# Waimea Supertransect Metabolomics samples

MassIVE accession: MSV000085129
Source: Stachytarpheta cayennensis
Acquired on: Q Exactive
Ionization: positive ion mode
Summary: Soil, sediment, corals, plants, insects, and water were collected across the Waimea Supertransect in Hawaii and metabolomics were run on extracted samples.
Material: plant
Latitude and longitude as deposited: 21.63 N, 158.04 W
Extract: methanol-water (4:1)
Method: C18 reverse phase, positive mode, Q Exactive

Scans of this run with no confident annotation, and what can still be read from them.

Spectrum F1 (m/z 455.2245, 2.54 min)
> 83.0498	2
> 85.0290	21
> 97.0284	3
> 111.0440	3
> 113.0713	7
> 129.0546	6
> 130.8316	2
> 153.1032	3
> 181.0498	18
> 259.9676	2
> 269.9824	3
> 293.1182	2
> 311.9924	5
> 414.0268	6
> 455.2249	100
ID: Ion formula probably C21H36NaO9+. This scan alone may not settle the call.
Peak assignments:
  455.2249 C21H36NaO9+ precursor
  181.0498 C9H9O4+
  129.0546 C6H9O3+
  111.0440 C6H7O2+
  97.0284 C5H5O2+
  85.0290 C4H5O2+
  83.0498 C5H7O+
Structure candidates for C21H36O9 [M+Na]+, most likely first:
  CC1C(=O)CC2C1CC(C(C)(C)OC1OC(CO)C(O)C(O)C1O)CCC2(O)CO: 18%
  other: 82%

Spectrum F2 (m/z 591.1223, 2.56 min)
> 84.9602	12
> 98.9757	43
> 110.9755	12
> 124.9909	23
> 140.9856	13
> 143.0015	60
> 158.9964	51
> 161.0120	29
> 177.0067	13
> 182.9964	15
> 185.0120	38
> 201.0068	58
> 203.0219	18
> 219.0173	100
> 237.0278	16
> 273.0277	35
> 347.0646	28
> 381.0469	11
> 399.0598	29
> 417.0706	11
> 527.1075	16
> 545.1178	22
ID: Precursor loses CH2O2 to 545.1178, CH2O2 + H2O to 527.1075.

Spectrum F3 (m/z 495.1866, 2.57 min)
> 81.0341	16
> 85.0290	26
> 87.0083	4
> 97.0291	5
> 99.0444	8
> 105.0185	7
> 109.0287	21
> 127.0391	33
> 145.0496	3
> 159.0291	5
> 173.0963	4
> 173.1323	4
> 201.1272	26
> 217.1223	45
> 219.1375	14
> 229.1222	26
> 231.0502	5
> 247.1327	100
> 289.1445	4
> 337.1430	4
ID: C24H31O11+; most likely C24H30O11 as [M+H]+. No structure assigned.
Peak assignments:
  247.1327 C15H19O3+
  231.0502 C9H11O7+
  229.1222 C15H17O2+
  219.1375 C14H19O2+
  217.1223 C14H17O2+
  201.1272 C14H17O+
  159.0291 C6H7O5+
  127.0391 C6H7O3+
  109.0287 C6H5O2+
  105.0185 C3H5O4+
  99.0444 C5H7O2+
  97.0291 C5H5O2+
  87.0083 C3H3O3+
  85.0290 C4H5O2+
  81.0341 C5H5O+

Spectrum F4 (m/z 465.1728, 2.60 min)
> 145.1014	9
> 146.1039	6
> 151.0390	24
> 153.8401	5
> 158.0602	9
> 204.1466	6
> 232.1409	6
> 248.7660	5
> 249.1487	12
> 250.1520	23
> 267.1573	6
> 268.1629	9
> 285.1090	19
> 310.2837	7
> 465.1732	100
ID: Composition C21H30NaO10+; not identified further. This scan alone may not settle the call.

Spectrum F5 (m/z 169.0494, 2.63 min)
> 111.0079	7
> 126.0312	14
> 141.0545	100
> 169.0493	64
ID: [M+H]+ of C8H8O4; a weak lead is 2,6-Dimethoxyquinone, COC1=CC(=O)C=C(OC)C1=O or something close to it.
Peak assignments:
  169.0493 C8H9O4+ precursor
  141.0545 C7H9O3+
  126.0312 C6H6O3+•
  111.0079 C5H3O3+
Structure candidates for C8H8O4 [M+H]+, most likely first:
  2,6-Dimethoxyquinone, COC1=CC(=O)C=C(OC)C1=O: 48%
  3-methoxy-6-methylcyclohex-5-ene-1,2,4-trione, COC1C(=O)C=C(C)C(=O)C1=O: 5%
  other: 47%

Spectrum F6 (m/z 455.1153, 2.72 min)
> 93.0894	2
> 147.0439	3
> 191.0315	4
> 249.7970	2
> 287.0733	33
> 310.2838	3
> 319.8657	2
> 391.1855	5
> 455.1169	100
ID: Composition C18H24NaO12+; not identified further. This scan alone may not settle the call.
Peak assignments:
  455.1169 C18H24NaO12+ precursor
  287.0733 C10H16NaO8+
  191.0315 C8H8NaO4+
  147.0439 C9H7O2+
Structure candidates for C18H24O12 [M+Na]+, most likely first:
  COC(=O)c1cc(OC2OCC(O)C(OC3OCC(O)(CO)C3O)C2O)ccc1O: 20%
  other: 80%

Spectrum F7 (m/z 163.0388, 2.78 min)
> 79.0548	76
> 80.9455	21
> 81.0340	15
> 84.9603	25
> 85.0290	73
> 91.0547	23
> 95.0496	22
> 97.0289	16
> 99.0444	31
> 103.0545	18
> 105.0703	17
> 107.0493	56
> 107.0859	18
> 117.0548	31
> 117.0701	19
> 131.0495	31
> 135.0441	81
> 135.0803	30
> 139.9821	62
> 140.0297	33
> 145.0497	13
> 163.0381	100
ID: Precursor loses CO to 135.0441. Formula candidates: C9H7O3+ (59% of fragment height). If C9H7O3+: assigned ions: 135.0441 C8H7O2+, 107.0493 C7H7O+, 97.0289 C5H5O2+, 91.0547 C7H7+, 81.0340 C5H5O+, 79.0548 C6H7+.

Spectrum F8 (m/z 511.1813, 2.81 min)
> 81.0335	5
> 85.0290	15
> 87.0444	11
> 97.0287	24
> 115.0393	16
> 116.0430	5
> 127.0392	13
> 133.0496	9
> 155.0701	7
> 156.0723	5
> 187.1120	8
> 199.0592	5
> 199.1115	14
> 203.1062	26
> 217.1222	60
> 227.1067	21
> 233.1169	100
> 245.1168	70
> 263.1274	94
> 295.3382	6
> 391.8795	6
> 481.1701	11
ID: C24H31O12+; most likely C24H30O12 as [M+H]+. No structure assigned.
Peak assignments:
  481.1701 C23H29O11+
  263.1274 C15H19O4+
  245.1168 C15H17O3+
  233.1169 C14H17O3+
  227.1067 C15H15O2+
  217.1222 C14H17O2+
  203.1062 C13H15O2+
  199.1115 C14H15O+
  187.1120 C13H15O+
  155.0701 C8H11O3+
  133.0496 C5H9O4+
  127.0392 C6H7O3+
  115.0393 C5H7O3+
  97.0287 C5H5O2+
  87.0444 C4H7O2+
  85.0290 C4H5O2+
  81.0335 C5H5O+

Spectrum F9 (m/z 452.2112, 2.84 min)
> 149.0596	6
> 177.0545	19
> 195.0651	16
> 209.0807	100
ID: [M+NH4]+ of C19H30O11; a weak lead is 7-O-Ethylmorroniside, CCOC1CC2C(C(=O)OC)=COC(OC3OC(CO)C(O)C(O)C3O)C2C(C)O1 or something close to it. Likely class: Prenol lipids.
Peak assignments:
  209.0807 C11H13O4+
  195.0651 C10H11O4+
  177.0545 C10H9O3+
  149.0596 C9H9O2+
Structure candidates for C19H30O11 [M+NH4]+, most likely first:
  7-O-Ethylmorroniside, CCOC1CC2C(C(=O)OC)=COC(OC3OC(CO)C(O)C(O)C3O)C2C(C)O1: 36%
  Secologanin dimethyl acetal, C=CC1C(OC2OC(CO)C(O)C(O)C2O)OC=C(C(=O)OC)C1CC(OC)OC: 4%
  CCOC1CC(C)(O)C2C(OC3OC(CO)C(O)C(O)C3O)OC=C(C(=O)OC)C12 (in silico): 4%
  CCOC1(C)CC(O)C2C(C(=O)OC)=COC(OC3OC(CO)C(O)C(O)C3O)C21 (in silico): 3%
  other: 53%

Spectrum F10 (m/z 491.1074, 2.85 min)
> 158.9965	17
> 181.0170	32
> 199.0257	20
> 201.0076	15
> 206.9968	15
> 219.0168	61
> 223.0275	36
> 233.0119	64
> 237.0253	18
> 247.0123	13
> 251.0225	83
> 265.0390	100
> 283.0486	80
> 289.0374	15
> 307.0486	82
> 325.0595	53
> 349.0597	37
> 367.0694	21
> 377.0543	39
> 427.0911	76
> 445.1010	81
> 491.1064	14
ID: Reads as metal adduct ion.

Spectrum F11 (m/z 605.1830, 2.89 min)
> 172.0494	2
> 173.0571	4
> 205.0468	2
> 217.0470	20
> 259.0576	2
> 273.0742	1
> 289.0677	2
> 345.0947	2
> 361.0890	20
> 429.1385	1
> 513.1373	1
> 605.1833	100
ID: C27H34NaO14+; most likely C27H34O14 as [M+Na]+. No structure assigned.
Peak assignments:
  605.1833 C27H34NaO14+ precursor
  513.1373 C24H26NaO11+
  361.0890 C16H18NaO8+
  345.0947 C16H18NaO7+
  289.0677 C13H14NaO6+
  259.0576 C12H12NaO5+
  217.0470 C10H10NaO4+
  205.0468 C9H10NaO4+
  173.0571 C9H10NaO2+

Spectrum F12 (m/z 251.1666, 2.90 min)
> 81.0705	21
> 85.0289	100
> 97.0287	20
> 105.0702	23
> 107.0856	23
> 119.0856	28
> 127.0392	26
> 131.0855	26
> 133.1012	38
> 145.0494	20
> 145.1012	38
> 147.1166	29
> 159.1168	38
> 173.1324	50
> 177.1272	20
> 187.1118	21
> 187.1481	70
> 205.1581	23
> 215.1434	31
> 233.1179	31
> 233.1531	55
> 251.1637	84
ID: Low-mass fragments fit 85.0289 C4H5O2+, 81.0705 C6H9+.

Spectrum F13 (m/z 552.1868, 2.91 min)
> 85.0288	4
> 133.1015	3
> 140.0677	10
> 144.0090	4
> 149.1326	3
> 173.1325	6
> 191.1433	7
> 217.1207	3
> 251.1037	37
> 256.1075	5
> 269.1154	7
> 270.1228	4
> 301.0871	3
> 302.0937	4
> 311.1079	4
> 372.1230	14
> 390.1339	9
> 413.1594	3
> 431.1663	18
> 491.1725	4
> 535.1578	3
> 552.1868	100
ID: C24H35NNaO10S+; most likely C24H35NO10S as [M+Na]+. No structure assigned. Likely class: Organooxygen compounds. This ion alone may not settle the call.
Peak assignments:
  552.1868 C24H35NNaO10S+ precursor
  491.1725 C23H32NaO8S+
  413.1594 C23H25O7+
  390.1339 C18H25NNaO5S+
  372.1230 C17H24O7S+•
  311.1079 C17H20NaO2S+
  269.1154 C15H18NaO3+
  256.1075 C14H17NaO3+•
  251.1037 C15H16NaO2+
  217.1207 C12H18NaO2+
  191.1433 C13H19O+
  173.1325 C13H17+
  149.1326 C11H17+
  140.0677 C5H11NNaO2+
  133.1015 C10H13+
  85.0288 C4H5O2+

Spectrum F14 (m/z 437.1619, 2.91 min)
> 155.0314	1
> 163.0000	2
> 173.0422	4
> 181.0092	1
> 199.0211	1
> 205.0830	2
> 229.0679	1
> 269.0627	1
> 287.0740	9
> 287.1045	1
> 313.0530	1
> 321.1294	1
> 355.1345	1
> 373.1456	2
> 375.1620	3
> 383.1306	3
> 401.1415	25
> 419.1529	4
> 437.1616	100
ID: Ion formula probably C16H30NaO12+. This ion alone may not settle the call.
Peak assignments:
  437.1616 C16H30NaO12+ precursor
  419.1529 C16H28NaO11+
  375.1620 C15H28NaO9+
  287.0740 C10H16NaO8+
  229.0679 C8H14NaO6+
  173.0422 C5H10NaO5+

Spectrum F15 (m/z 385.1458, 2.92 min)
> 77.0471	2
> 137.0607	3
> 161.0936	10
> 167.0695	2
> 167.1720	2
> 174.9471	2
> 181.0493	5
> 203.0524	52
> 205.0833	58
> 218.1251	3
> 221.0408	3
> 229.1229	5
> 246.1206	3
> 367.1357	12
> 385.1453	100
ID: [M+Na]+ of C16H26O9; probably CC1=C(COC2OC(CO)C(O)C(O)C2O)C(C(CO)C(=O)O)CC1 or a near isomer.
Peak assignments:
  385.1453 C16H26NaO9+ precursor
  367.1357 C16H24NaO8+
  229.1229 C15H17O2+
  205.0833 C10H14NaO3+
  203.0524 C6H12NaO6+
  181.0493 C9H9O4+
  167.0695 C9H11O3+
  161.0936 C9H14NaO+
  137.0607 C8H9O2+
Structure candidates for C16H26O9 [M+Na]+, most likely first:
  CC1=C(COC2OC(CO)C(O)C(O)C2O)C(C(CO)C(=O)O)CC1: 78%
  CC(O)(COC1OC(CO)C(O)C(O)C1O)C1=C(C(=O)O)CCCC1: 4%
  other: 18%
